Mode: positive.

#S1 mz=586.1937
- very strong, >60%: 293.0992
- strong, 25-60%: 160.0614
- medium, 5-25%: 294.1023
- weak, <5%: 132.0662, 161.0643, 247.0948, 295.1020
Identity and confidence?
Tentative formulas, best first: C30H36NO7S2+ (score 0.21, explains 100%). RT = 28 s

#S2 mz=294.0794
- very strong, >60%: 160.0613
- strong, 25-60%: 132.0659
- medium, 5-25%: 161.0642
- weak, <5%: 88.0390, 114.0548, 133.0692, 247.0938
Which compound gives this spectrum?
Tentative formulas, best first: C14H16NO4S+ (score 0.66, explains 92%). The first would be C14H15NO4S as [M+H]+. If C14H16NO4S+: peaks explained: 160.0613 C6H10NO4+, 132.0659 C5H10NO3+. RT = 30 s

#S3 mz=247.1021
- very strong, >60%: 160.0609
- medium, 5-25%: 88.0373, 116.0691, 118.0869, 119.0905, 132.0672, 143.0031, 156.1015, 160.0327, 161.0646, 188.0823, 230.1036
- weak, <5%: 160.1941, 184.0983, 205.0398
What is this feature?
By mass alone: 118.0869 C5H12NO2+, 116.0691 C5H10NO2+. RT = 34 s

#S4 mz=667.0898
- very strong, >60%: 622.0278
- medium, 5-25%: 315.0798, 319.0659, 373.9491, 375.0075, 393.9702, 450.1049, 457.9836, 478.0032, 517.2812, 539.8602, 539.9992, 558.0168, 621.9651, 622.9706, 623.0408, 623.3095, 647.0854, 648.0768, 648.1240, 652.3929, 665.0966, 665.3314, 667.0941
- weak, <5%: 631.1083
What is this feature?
Neutral losses: HF to 647.0854, C2H7N to 622.0278. RT = 46 s

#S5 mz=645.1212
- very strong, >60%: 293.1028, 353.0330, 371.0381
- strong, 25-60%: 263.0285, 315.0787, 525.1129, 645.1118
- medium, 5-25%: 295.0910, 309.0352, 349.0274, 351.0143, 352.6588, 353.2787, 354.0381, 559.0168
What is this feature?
Tentative formulas, best first: C26H30O17P+ (score 0.22, explains 91%). RT = 51 s

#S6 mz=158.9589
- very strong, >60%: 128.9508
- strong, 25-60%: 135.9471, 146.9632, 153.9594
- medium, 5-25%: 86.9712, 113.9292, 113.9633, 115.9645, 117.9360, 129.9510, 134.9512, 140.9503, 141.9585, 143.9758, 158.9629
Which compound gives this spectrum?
Likely inorganic or metal-containing ion. RT = 173 s

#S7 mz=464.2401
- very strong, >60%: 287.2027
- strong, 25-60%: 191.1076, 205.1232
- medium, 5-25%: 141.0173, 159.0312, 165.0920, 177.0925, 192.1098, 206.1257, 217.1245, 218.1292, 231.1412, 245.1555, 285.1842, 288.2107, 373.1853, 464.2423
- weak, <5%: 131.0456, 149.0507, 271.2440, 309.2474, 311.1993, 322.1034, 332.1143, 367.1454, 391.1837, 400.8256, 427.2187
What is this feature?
Tentative composition C25H35O8+. The selected precursor is its M+1 isotope peak. RT = 232 s

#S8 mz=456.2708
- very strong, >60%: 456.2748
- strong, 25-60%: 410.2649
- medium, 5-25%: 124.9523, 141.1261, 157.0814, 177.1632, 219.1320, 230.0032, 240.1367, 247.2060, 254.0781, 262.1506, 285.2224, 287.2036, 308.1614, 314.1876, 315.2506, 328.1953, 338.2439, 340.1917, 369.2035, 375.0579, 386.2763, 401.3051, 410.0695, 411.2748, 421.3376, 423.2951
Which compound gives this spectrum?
Neutral losses: CH2O2 to 410.2649, C2H8NO4P to 315.2506. RT = 281 s

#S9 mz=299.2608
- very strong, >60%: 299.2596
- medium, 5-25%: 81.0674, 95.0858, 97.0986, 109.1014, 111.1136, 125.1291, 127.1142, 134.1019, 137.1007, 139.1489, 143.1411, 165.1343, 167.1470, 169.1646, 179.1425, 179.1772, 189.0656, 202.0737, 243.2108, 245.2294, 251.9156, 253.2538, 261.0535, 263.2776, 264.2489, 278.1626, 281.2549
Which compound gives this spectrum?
Tentative composition C18H35O3+. A better scan would help confirm this. RT = 288 s

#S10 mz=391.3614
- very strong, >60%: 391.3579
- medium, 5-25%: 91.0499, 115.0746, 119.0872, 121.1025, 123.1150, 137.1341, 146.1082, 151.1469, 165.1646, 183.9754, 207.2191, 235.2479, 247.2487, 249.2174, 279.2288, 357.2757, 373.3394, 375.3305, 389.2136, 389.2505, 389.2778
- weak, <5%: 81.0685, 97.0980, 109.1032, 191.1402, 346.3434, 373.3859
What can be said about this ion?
Neutral losses: CH3NO to 346.3434. By mass alone: 165.1646 C12H21+, 137.1341 C10H17+, 121.1025 C9H13+, 109.1032 C8H13+. RT = 336 s

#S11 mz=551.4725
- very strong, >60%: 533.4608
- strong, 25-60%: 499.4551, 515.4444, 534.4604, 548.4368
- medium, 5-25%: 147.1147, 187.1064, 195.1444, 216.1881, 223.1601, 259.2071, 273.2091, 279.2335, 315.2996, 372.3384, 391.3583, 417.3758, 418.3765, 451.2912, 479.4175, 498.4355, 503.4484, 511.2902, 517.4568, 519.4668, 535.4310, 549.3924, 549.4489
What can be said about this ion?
Tentative composition C34H63O5+. A better scan would help confirm this. RT = 358 s.
Annotated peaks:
259.2071 C18H27O+
273.2091 C15H29O4+
279.2335 C18H31O2+
391.3583 C26H47O2+
417.3758 C28H49O2+
503.4484 C33H59O3+ (CH4O2 lost)
515.4444 C34H59O3+ (2 H2O lost)
533.4608 C34H61O4+ (H2O lost)
535.4310 C33H59O5+ (CH4 lost)

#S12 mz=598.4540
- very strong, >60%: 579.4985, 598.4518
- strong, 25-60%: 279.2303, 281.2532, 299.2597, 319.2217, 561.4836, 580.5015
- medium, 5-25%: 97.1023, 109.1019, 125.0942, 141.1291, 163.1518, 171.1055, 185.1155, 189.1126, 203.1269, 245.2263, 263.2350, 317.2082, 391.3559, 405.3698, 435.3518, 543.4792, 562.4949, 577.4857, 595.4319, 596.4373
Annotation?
By mass alone: 109.1019 C8H13+, 97.1023 C7H13+. RT = 358 s

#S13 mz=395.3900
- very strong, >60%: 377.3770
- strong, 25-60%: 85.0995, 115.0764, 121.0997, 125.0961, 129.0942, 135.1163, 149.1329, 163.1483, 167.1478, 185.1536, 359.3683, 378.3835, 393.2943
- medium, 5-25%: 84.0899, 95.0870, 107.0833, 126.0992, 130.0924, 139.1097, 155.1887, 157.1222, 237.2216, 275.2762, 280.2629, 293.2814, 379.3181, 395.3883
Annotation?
Tentative composition C26H51O2+. A better scan would help confirm this. RT = 359 s.
Annotated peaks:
85.0995 C6H13+
95.0870 C7H11+
115.0764 C6H11O2+
121.0997 C9H13+
125.0961 C8H13O+
135.1163 C10H15+
149.1329 C11H17+
157.1222 C9H17O2+
163.1483 C12H19+
185.1536 C11H21O2+
237.2216 C16H29O+
293.2814 C20H37O+
359.3683 C26H47+ (2 H2O lost)
377.3770 C26H49O+ (H2O lost)
395.3883 C26H51O2+ precursor

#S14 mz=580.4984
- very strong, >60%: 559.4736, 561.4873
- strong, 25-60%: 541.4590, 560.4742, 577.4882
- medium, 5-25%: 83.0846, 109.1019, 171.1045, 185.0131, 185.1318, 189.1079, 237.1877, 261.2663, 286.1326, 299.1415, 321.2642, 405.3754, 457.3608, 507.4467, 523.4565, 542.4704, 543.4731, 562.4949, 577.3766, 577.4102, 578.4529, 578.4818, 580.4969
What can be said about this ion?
Tentative composition C36H67O5+. The selected precursor is its M+1 isotope peak. RT = 360 s

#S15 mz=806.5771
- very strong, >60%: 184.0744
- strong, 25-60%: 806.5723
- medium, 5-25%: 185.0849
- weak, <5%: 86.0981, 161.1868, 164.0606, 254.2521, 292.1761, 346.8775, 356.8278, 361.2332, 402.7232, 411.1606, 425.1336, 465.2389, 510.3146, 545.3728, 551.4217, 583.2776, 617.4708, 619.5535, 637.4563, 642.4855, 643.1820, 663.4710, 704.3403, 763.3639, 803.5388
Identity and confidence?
C46H81NO8P+; most likely C46H80NO8P as [M+H]+. No structure assigned. Class: Glycerophospholipids. A better scan would help confirm this. RT = 365 s.
Annotated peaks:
545.3728 C33H54O4P+
806.5723 C46H81NO8P+ precursor

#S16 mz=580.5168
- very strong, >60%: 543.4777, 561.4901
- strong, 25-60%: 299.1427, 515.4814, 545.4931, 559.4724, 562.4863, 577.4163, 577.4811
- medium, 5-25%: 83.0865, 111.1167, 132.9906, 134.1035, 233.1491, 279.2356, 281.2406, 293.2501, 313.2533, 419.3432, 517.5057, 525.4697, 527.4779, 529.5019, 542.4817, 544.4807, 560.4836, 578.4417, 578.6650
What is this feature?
By mass alone: 111.1167 C8H15+, 83.0865 C6H11+. RT = 378 s

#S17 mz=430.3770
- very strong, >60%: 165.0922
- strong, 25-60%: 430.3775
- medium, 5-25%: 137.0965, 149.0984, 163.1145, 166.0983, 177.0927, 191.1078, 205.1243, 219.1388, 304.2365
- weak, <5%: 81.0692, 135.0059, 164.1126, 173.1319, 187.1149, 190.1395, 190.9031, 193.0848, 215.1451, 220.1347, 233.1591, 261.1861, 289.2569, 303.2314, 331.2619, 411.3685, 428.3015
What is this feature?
Composition C29H49O2+; not identified further. The selected precursor is its M+1 isotope peak. RT = 395 s

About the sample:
Organism: Homo sapiens
Acquired on: maXis
Study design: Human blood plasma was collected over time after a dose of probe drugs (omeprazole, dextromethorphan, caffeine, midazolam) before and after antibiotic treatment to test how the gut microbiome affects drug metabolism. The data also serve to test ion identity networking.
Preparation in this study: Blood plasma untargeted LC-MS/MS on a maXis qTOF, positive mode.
Sample metadata: material: blood plasma; treatment: probe drugs (omeprazole, dextromethorphan, caffeine, midazolam); time: 300 min after dosing; method: LC-MS/MS positive mode maXis; clinical group: after antibiotics
Dataset: INN - Drug Metabolism Blood
Keywords: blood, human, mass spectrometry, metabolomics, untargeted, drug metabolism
